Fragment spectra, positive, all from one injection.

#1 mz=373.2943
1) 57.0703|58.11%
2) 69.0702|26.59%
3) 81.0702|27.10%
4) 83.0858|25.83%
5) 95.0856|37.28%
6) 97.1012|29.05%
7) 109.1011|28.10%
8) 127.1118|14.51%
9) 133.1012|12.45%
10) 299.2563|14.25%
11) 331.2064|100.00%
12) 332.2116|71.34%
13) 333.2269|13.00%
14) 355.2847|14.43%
Ion formula probably C21H41O5+. RT = 401 s.
Fragment ions: 57.0703: C4H9+ | 69.0702: C5H9+ | 81.0702: C6H9+ | 83.0858: C6H11+ | 95.0856: C7H11+ | 97.1012: C7H13+ | 109.1011: C8H13+ | 127.1118: C8H15O+ | 133.1012: C10H13+ | 355.2847: C21H39O4+
Structure candidates for C21H42O6 [M+H-H2O]+, most likely first: 9,10,12,13-tetrahydroxyhenicosanoic acid, CCCCCCCCC(O)C(O)CC(O)C(O)CCCCCCCC(=O)O: 14% | other: 86%

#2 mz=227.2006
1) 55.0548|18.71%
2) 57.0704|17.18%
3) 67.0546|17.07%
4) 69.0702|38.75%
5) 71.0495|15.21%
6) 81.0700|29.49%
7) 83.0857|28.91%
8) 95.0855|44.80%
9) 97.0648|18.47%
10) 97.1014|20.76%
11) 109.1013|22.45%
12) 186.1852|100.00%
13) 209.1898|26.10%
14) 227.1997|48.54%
Ion C14H27O2+, likely [M+H]+ of C14H26O2; structure open. RT = 401 s.
Fragment ions: 55.0548: C4H7+ | 57.0704: C4H9+ | 67.0546: C5H7+ | 69.0702: C5H9+ | 71.0495: C4H7O+ | 81.0700: C6H9+ | 83.0857: C6H11+ | 95.0855: C7H11+ | 97.0648: C6H9O+ | 97.1014: C7H13+ | 109.1013: C8H13+ | 209.1898: C14H25O+ | 227.1997: C14H27O2+ (precursor)

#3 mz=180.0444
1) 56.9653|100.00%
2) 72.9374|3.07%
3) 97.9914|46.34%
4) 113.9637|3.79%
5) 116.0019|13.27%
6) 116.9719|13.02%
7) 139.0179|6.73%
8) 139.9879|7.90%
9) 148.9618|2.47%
Likely calcium adduct ion: CaC6H10N3O+. RT = 402 s

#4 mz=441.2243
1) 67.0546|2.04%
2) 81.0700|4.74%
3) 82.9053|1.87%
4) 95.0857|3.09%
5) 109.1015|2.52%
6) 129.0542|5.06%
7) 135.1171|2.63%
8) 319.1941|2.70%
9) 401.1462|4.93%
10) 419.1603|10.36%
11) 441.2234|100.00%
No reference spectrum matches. Formula: undetermined. Fragments with one fitting formula: 135.1171 C10H15+, 109.1015 C8H13+, 95.0857 C7H11+, 81.0700 C6H9+, 67.0546 C5H7+. RT = 402 s

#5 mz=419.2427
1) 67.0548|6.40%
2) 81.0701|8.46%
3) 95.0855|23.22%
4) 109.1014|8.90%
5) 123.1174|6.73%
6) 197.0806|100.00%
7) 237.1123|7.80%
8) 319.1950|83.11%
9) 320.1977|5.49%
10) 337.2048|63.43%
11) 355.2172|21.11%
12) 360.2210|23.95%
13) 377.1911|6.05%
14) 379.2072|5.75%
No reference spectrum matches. Formula: undetermined. Fragments with one fitting formula: 123.1174 C9H15+, 109.1014 C8H13+, 95.0855 C7H11+, 81.0701 C6H9+, 67.0548 C5H7+. RT = 403 s

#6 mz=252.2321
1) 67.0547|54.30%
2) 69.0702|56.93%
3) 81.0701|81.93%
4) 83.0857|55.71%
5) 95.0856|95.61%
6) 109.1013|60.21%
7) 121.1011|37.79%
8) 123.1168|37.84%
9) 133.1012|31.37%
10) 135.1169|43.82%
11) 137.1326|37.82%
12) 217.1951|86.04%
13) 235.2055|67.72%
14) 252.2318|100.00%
Tentatively the lipid FA 16:2 amide (C16H29NO, [M+H]+). RT = 403 s.
Fragment ions: 67.0547: C5H7+ | 69.0702: C5H9+ | 81.0701: C6H9+ | 83.0857: C6H11+ | 95.0856: C7H11+ | 109.1013: C8H13+ | 121.1011: C9H13+ | 123.1168: C9H15+ | 133.1012: C10H13+ | 135.1169: C10H15+ | 137.1326: C10H17+ | 217.1951: C16H25+ | 235.2055: C16H27O+ | 252.2318: C16H30NO+ (precursor)

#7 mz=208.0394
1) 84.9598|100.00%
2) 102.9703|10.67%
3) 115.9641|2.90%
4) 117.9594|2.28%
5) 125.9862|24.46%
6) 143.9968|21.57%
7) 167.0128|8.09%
Likely calcium adduct ion: CaC7H10N3O2+. RT = 403 s

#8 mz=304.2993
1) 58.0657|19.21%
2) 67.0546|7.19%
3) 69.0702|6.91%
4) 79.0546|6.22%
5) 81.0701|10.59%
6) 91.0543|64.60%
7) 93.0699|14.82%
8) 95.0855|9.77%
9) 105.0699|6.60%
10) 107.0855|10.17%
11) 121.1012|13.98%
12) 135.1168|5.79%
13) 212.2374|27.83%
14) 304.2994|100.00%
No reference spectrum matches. Formula candidates: C21H38N+ 0.82. Assuming C21H38N+: peaks explained: 212.2374 C14H30N+, 135.1168 C10H15+, 121.1012 C9H13+, 107.0855 C8H11+, 105.0699 C8H9+, 95.0855 C7H11+, 93.0699 C7H9+, 91.0543 C7H7+, 81.0701 C6H9+, 79.0546 C6H7+, 69.0702 C5H9+, 67.0546 C5H7+, 58.0657 C3H8N+. RT = 405 s

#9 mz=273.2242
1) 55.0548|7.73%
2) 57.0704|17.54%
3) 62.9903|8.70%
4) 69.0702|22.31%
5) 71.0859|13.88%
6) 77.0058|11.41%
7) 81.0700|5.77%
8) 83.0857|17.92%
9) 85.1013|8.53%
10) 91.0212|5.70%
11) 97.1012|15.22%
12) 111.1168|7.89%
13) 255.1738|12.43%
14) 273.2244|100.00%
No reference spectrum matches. Formula candidates: C16H33OS+ 0.53. If right, neutral C16H32OS, [M+H]+. Assuming C16H33OS+: assigned ions: 111.1168 C8H15+, 97.1012 C7H13+, 91.0212 C3H7OS+, 85.1013 C6H13+, 83.0857 C6H11+, 81.0700 C6H9+, 77.0058 C2H5OS+, 71.0859 C5H11+, 69.0702 C5H9+, 62.9903 CH3OS+, 57.0704 C4H9+, 55.0548 C4H7+. RT = 405 s

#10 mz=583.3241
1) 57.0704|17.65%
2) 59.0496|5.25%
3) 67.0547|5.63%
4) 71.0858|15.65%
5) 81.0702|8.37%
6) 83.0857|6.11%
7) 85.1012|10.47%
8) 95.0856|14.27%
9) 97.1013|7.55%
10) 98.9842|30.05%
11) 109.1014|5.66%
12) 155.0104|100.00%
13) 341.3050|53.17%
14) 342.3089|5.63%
Probably LPI 18:0, C27H53O12P, as [M+H-H2O]+. RT = 406 s.
Fragment ions: 57.0704: C4H9+ | 59.0496: C3H7O+ | 67.0547: C5H7+ | 71.0858: C5H11+ | 81.0702: C6H9+ | 83.0857: C6H11+ | 85.1012: C6H13+ | 95.0856: C7H11+ | 97.1013: C7H13+ | 98.9842: H4O4P+ | 109.1014: C8H13+ | 155.0104: C3H8O5P+ | 341.3050: C21H41O3+

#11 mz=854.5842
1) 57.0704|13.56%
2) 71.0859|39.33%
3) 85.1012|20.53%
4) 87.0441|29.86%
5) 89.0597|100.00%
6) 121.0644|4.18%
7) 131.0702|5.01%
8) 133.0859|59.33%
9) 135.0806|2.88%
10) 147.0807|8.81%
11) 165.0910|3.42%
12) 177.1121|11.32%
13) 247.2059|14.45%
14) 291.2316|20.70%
[M+NH4]+ of C43H80O15; a weak lead is CCCCCCCCCc1ccc(OCCOCCOCCOCCOCCOCCOCCOCCOCCOCCOCCOCCOCCOCCO)cc1 or something close to it. Likely class: Phenol ethers. RT = 406 s.
Fragment ions: 57.0704: C4H9+ | 71.0859: C5H11+ | 85.1012: C6H13+ | 87.0441: C4H7O2+ | 89.0597: C4H9O2+ | 121.0644: C8H9O+ | 131.0702: C6H11O3+ | 133.0859: C6H13O3+ | 147.0807: C10H11O+ | 177.1121: C8H17O4+ | 247.2059: C17H27O+ | 291.2316: C19H31O2+
Structure candidates for C43H80O15 [M+NH4]+, most likely first: CCCCCCCCCc1ccc(OCCOCCOCCOCCOCCOCCOCCOCCOCCOCCOCCOCCOCCOCCO)cc1: 33% | CCC(C)CCC(CC)c1ccc(OCCOCCOCCOCCOCCOCCOCCOCCOCCOCCOCCOCCOCCOCCO)cc1: 6% | CCCCCCC(C)(C)c1ccc(OCCOCCOCCOCCOCCOCCOCCOCCOCCOCCOCCOCCOCCOCCO)cc1: 4% | other: 57%

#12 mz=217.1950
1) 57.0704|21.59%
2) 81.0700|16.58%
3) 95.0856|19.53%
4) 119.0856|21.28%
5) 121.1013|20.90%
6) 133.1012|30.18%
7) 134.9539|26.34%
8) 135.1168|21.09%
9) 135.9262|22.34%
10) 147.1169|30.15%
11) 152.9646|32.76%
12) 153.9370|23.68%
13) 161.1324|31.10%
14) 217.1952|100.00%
The ion is C16H25+. RT = 407 s.
Fragment ions: 57.0704: C4H9+ | 81.0700: C6H9+ | 95.0856: C7H11+ | 119.0856: C9H11+ | 121.1013: C9H13+ | 133.1012: C10H13+ | 135.1168: C10H15+ | 147.1169: C11H15+ | 161.1324: C12H17+ | 217.1952: C16H25+ (precursor)

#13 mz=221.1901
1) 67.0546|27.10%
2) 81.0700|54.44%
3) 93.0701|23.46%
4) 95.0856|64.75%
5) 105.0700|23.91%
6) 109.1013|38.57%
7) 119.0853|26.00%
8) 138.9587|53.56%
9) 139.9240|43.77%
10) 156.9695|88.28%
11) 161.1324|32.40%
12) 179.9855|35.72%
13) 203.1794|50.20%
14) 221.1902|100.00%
Ion C15H25O+, likely [M+H]+ of C15H24O; structure open. RT = 408 s.
Fragment ions: 67.0546: C5H7+ | 81.0700: C6H9+ | 93.0701: C7H9+ | 95.0856: C7H11+ | 105.0700: C8H9+ | 109.1013: C8H13+ | 119.0853: C9H11+ | 161.1324: C12H17+ | 203.1794: C15H23+ | 221.1902: C15H25O+ (precursor)

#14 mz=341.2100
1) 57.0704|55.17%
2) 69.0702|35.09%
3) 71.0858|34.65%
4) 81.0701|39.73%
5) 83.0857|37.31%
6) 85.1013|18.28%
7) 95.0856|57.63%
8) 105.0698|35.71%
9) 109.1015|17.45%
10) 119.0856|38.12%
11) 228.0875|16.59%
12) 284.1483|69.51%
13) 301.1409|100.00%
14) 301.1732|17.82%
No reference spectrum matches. Formula: undetermined. Fragments with one fitting formula: 119.0856 C9H11+, 109.1015 C8H13+, 105.0698 C8H9+, 95.0856 C7H11+, 85.1013 C6H13+, 83.0857 C6H11+, 81.0701 C6H9+, 71.0858 C5H11+, 69.0702 C5H9+, 57.0704 C4H9+. RT = 408 s

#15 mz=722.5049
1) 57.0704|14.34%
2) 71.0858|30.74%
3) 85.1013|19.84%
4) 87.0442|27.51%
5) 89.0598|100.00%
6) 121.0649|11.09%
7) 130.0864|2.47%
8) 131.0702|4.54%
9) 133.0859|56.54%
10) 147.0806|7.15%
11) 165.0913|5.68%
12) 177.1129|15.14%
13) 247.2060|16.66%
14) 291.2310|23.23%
[M+NH4]+ of C37H68O12; a weak lead is CCCCCCCCCc1ccc(OCCOCCOCCOCCOCCOCCOCCOCCOCCOCCOCCO)cc1 or something close to it. Likely class: Phenol ethers. RT = 408 s.
Fragment ions: 57.0704: C4H9+ | 71.0858: C5H11+ | 85.1013: C6H13+ | 87.0442: C4H7O2+ | 89.0598: C4H9O2+ | 121.0649: C8H9O+ | 131.0702: C6H11O3+ | 133.0859: C6H13O3+ | 147.0806: C10H11O+ | 165.0913: C10H13O2+ | 177.1129: C8H17O4+ | 247.2060: C17H27O+ | 291.2310: C19H31O2+
Structure candidates for C37H68O12 [M+NH4]+, most likely first: CCCCCCCCCc1ccc(OCCOCCOCCOCCOCCOCCOCCOCCOCCOCCOCCO)cc1: 37% | CCCCCCC(C)(C)c1ccc(OCCOCCOCCOCCOCCOCCOCCOCCOCCOCCOCCO)cc1: 11% | CCC(C)CCC(CC)c1ccc(OCCOCCOCCOCCOCCOCCOCCOCCOCCOCCOCCO)cc1: 6% | other: 46%

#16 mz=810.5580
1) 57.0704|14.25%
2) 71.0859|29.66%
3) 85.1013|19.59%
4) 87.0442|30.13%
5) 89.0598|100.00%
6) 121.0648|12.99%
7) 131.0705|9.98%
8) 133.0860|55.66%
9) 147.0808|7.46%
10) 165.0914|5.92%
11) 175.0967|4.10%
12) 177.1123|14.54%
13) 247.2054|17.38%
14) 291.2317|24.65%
[M+NH4]+ of C41H76O14; a weak lead is CCCCCCCCCc1ccc(OCCOCCOCCOCCOCCOCCOCCOCCOCCOCCOCCOCCOCCO)cc1 or something close to it. RT = 409 s.
Fragment ions: 57.0704: C4H9+ | 71.0859: C5H11+ | 85.1013: C6H13+ | 87.0442: C4H7O2+ | 89.0598: C4H9O2+ | 121.0648: C8H9O+ | 131.0705: C6H11O3+ | 133.0860: C6H13O3+ | 147.0808: C10H11O+ | 165.0914: C10H13O2+ | 175.0967: C8H15O4+ | 177.1123: C8H17O4+ | 247.2054: C17H27O+ | 291.2317: C19H31O2+
Structure candidates for C41H76O14 [M+NH4]+, most likely first: CCCCCCCCCc1ccc(OCCOCCOCCOCCOCCOCCOCCOCCOCCOCCOCCOCCOCCO)cc1: 23% | CCCCCCC(C)(C)c1ccc(OCCOCCOCCOCCOCCOCCOCCOCCOCCOCCOCCOCCOCCO)cc1: 5% | CCC(C)CCC(CC)c1ccc(OCCOCCOCCOCCOCCOCCOCCOCCOCCOCCOCCOCCOCCO)cc1: 5% | CCCCCC(C)(CC)c1ccc(OCCOCCOCCOCCOCCOCCOCCOCCOCCOCCOCCOCCOCCO)cc1: 3% | other: 64%

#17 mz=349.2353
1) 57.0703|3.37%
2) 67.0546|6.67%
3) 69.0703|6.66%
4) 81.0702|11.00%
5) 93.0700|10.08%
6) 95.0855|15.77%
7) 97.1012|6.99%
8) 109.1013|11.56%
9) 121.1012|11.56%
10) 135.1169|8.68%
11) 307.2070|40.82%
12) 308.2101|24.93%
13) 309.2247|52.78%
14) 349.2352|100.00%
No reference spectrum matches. Formula: undetermined. Fragments with one fitting formula: 135.1169 C10H15+, 121.1012 C9H13+, 109.1013 C8H13+, 97.1012 C7H13+, 95.0855 C7H11+, 93.0700 C7H9+, 81.0702 C6H9+, 69.0703 C5H9+, 67.0546 C5H7+, 57.0703 C4H9+. RT = 409 s

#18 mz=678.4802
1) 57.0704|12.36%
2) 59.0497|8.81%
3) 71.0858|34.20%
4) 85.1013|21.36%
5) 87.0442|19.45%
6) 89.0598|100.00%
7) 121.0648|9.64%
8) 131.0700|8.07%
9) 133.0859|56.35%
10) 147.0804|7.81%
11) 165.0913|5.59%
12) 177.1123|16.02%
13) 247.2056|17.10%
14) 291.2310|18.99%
[M+NH4]+ of C35H64O11; a weak lead is CC(C)CCCCCCc1ccc(OCCOCCOCCOCCOCCOCCOCCOCCOCCOCCO)cc1 or something close to it. Likely class: Phenol ethers. RT = 409 s.
Fragment ions: 57.0704: C4H9+ | 59.0497: C3H7O+ | 71.0858: C5H11+ | 85.1013: C6H13+ | 87.0442: C4H7O2+ | 89.0598: C4H9O2+ | 121.0648: C8H9O+ | 131.0700: C6H11O3+ | 133.0859: C6H13O3+ | 147.0804: C10H11O+ | 165.0913: C10H13O2+ | 177.1123: C8H17O4+ | 247.2056: C17H27O+ | 291.2310: C19H31O2+
Structure candidates for C35H64O11 [M+NH4]+, most likely first: CCCCCCCCCc1ccc(OCCOCCOCCOCCOCCOCCOCCOCCOCCOCCO)cc1: 29% | CCCCCCC(C)(C)c1ccc(OCCOCCOCCOCCOCCOCCOCCOCCOCCOCCO)cc1: 14% | CC(C)C(C)CC(C)(C)c1ccc(OCCOCCOCCOCCOCCOCCOCCOCCOCCOCCO)cc1: 6% | CC(C)CCCCCCc1ccc(OCCOCCOCCOCCOCCOCCOCCOCCOCCOCCO)cc1: 3% | other: 48%

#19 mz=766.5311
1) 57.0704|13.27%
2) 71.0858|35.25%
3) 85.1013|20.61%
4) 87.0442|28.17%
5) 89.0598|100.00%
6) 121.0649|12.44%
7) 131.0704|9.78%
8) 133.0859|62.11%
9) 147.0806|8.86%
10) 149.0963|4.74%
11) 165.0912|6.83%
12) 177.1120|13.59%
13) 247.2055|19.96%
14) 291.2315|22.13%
[M+NH4]+ of C39H72O13; a weak lead is CCCCCCCCCc1ccc(OCCOCCOCCOCCOCCOCCOCCOCCOCCOCCOCCOCCO)cc1 or something close to it. RT = 410 s.
Fragment ions: 57.0704: C4H9+ | 71.0858: C5H11+ | 85.1013: C6H13+ | 87.0442: C4H7O2+ | 89.0598: C4H9O2+ | 121.0649: C8H9O+ | 131.0704: C6H11O3+ | 133.0859: C6H13O3+ | 147.0806: C10H11O+ | 149.0963: C10H13O+ | 165.0912: C10H13O2+ | 177.1120: C8H17O4+ | 247.2055: C17H27O+ | 291.2315: C19H31O2+
Structure candidates for C39H72O13 [M+NH4]+, most likely first: CCCCCCCCCc1ccc(OCCOCCOCCOCCOCCOCCOCCOCCOCCOCCOCCOCCO)cc1: 33% | CCCCCCC(C)(C)c1ccc(OCCOCCOCCOCCOCCOCCOCCOCCOCCOCCOCCOCCO)cc1: 4% | other: 63%

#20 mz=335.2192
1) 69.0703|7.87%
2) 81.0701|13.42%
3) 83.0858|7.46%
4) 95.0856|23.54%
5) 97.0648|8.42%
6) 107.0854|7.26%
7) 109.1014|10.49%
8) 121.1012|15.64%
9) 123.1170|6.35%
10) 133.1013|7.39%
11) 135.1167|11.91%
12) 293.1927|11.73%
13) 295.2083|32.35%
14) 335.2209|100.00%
Ion C18H32NaO4+, likely [M+Na]+ of C18H32O4; structure open. RT = 410 s.
Fragment ions: 69.0703: C5H9+ | 81.0701: C6H9+ | 83.0858: C6H11+ | 95.0856: C7H11+ | 97.0648: C6H9O+ | 107.0854: C8H11+ | 109.1014: C8H13+ | 121.1012: C9H13+ | 123.1170: C9H15+ | 133.1013: C10H13+ | 135.1167: C10H15+ | 335.2209: C18H32NaO4+ (precursor)

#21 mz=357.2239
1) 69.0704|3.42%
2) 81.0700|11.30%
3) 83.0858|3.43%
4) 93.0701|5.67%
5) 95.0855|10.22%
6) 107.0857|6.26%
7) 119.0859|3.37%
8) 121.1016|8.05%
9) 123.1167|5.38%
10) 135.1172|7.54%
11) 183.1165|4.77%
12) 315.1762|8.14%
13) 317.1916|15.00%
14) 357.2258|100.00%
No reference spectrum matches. Formula: undetermined. Mass differences fit C3H6 to 315.1762. Fragments with one fitting formula: 135.1172 C10H15+, 123.1167 C9H15+, 121.1016 C9H13+, 119.0859 C9H11+, 107.0857 C8H11+, 95.0855 C7H11+, 93.0701 C7H9+, 83.0858 C6H11+, 81.0700 C6H9+, 69.0704 C5H9+. RT = 411 s

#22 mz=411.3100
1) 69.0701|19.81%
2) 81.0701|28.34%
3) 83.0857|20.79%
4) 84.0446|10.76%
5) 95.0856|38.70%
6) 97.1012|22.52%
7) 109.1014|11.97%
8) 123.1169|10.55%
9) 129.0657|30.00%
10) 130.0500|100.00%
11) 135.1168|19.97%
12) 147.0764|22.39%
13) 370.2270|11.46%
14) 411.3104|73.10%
The ion is C24H43O5+. A better scan would help confirm this. RT = 412 s.
Fragment ions: 69.0701: C5H9+ | 81.0701: C6H9+ | 83.0857: C6H11+ | 95.0856: C7H11+ | 97.1012: C7H13+ | 109.1014: C8H13+ | 123.1169: C9H15+ | 135.1168: C10H15+ | 411.3104: C24H43O5+ (precursor)

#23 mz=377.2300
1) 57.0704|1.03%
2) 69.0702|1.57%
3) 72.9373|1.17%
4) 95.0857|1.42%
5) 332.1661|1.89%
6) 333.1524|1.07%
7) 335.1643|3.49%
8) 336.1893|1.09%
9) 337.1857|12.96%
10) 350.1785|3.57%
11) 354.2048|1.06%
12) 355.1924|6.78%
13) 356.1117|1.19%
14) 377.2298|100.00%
The ion is C20H34NaO5+. Another ion of the same compound would help confirm this. RT = 412 s

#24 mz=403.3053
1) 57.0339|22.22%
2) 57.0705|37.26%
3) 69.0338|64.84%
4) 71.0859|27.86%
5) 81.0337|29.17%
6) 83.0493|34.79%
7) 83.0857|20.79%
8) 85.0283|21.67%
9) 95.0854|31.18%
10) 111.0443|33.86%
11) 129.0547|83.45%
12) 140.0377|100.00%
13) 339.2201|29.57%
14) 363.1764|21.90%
The ion is C22H43O6+. Likely class: Fatty Acyls. RT = 413 s.
Fragment ions: 57.0339: C3H5O+ | 57.0705: C4H9+ | 69.0338: C4H5O+ | 71.0859: C5H11+ | 81.0337: C5H5O+ | 83.0493: C5H7O+ | 83.0857: C6H11+ | 85.0283: C4H5O2+ | 95.0854: C7H11+ | 111.0443: C6H7O2+ | 129.0547: C6H9O3+

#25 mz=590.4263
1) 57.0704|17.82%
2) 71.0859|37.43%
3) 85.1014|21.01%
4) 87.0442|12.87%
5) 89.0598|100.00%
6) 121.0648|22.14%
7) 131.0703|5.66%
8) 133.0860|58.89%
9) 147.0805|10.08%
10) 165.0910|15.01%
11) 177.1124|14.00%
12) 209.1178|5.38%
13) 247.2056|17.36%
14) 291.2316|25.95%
[M+NH4]+ of C31H56O9; a weak lead is CCCCCCCCCc1ccc(OCCOCCOCCOCCOCCOCCOCCOCCO)cc1 or something close to it. Likely class: Phenol ethers. RT = 414 s.
Fragment ions: 57.0704: C4H9+ | 71.0859: C5H11+ | 85.1014: C6H13+ | 87.0442: C4H7O2+ | 121.0648: C8H9O+ | 131.0703: C6H11O3+ | 147.0805: C10H11O+ | 165.0910: C10H13O2+ | 209.1178: C12H17O3+ | 247.2056: C17H27O+ | 291.2316: C19H31O2+
Structure candidates for C31H56O9 [M+NH4]+, most likely first: CCCCCCCCCc1ccc(OCCOCCOCCOCCOCCOCCOCCOCCO)cc1: 30% | CCCCCCC(C)(C)c1ccc(OCCOCCOCCOCCOCCOCCOCCOCCO)cc1: 20% | other: 50%

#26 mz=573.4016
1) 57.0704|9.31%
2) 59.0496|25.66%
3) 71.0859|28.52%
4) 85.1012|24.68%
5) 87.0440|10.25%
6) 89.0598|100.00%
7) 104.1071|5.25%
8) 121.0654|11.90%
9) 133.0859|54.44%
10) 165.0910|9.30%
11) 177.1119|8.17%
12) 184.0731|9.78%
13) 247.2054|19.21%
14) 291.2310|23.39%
[M+H]+ of C31H56O9; a weak lead is CCCCCCCCCc1ccc(OCCOCCOCCOCCOCCOCCOCCOCCO)cc1 or something close to it. Likely class: Phenol ethers. RT = 415 s.
Fragment ions: 57.0704: C4H9+ | 59.0496: C3H7O+ | 71.0859: C5H11+ | 85.1012: C6H13+ | 87.0440: C4H7O2+ | 121.0654: C8H9O+ | 165.0910: C10H13O2+ | 247.2054: C17H27O+ | 291.2310: C19H31O2+
Structure candidates for C31H56O9 [M+H]+, most likely first: CCCCCCCCCc1ccc(OCCOCCOCCOCCOCCOCCOCCOCCO)cc1: 36% | CCCCCCC(C)(C)c1ccc(OCCOCCOCCOCCOCCOCCOCCOCCO)cc1: 4% | CCCCC(CCCC)c1ccc(OCCOCCOCCOCCOCCOCCOCCOCCO)cc1: 3% | other: 57%

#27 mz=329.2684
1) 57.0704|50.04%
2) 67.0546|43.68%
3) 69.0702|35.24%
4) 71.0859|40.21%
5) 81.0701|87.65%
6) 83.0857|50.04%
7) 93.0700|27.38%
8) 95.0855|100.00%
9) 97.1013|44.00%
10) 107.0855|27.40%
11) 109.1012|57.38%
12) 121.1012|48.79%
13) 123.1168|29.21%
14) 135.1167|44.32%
Likely Nonadecandioic acid, O=C(O)CCCCCCCCCCCCCCCCCC(=O)O or a close isomer (C19H36O4, [M+H]+). Likely class: Fatty Acyls. RT = 416 s.
Fragment ions: 57.0704: C4H9+ | 67.0546: C5H7+ | 69.0702: C5H9+ | 71.0859: C5H11+ | 81.0701: C6H9+ | 83.0857: C6H11+ | 93.0700: C7H9+ | 95.0855: C7H11+ | 97.1013: C7H13+ | 107.0855: C8H11+ | 109.1012: C8H13+ | 121.1012: C9H13+ | 123.1168: C9H15+ | 135.1167: C10H15+
Structure candidates for C19H36O4 [M+H]+, most likely first: Nonadecandioic acid, O=C(O)CCCCCCCCCCCCCCCCCC(=O)O: 74% | other: 26%

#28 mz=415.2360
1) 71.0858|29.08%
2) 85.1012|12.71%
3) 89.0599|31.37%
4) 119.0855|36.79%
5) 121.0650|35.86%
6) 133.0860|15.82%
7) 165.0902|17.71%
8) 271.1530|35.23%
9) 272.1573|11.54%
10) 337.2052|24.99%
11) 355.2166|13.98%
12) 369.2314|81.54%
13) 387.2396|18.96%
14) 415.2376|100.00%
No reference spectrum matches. Formula: undetermined. Mass differences fit CH2O2 to 369.2314. Fragments with one fitting formula: 133.0860 C6H13O3+, 121.0650 C8H9O+, 119.0855 C9H11+, 89.0599 C4H9O2+, 85.1012 C6H13+, 71.0858 C5H11+. Often a marker: 133.0860 (polyethylene glycol unit), 89.0599 (polyethylene glycol unit); isomers are possible. RT = 417 s

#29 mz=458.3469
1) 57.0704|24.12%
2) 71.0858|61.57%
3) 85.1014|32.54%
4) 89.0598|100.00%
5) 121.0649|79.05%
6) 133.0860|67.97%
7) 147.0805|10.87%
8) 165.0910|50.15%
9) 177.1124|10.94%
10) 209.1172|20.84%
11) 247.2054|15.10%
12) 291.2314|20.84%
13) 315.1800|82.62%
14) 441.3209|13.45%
[M+NH4]+ of C25H44O6; a weak lead is CCCCCCCCCc1ccc(OCCOCCOCCOCCOCCO)cc1 or something close to it. Likely class: Benzene and substituted derivatives. RT = 417 s.
Fragment ions: 57.0704: C4H9+ | 71.0858: C5H11+ | 85.1014: C6H13+ | 121.0649: C8H9O+ | 147.0805: C10H11O+ | 165.0910: C10H13O2+ | 209.1172: C12H17O3+ | 247.2054: C17H27O+ | 315.1800: C16H27O6+ | 441.3209: C25H45O6+
Structure candidates for C25H44O6 [M+NH4]+, most likely first: CCCCCCC(C)(C)c1ccc(OCCOCCOCCOCCOCCO)cc1: 28% | CCCCCCCCCc1ccc(OCCOCCOCCOCCOCCO)cc1: 14% | other: 58%

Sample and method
Organism or sample type: Mus musculus
Instrument: Q Exactive
Preparation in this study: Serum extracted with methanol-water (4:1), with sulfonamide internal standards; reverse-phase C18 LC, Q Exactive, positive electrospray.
Strain: C57BL/6N
Method: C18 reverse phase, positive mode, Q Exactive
Extract: methanol-water (4:1)
Material: serum
Treatment: sleep deprivation
Title: ONR Primary - plasma
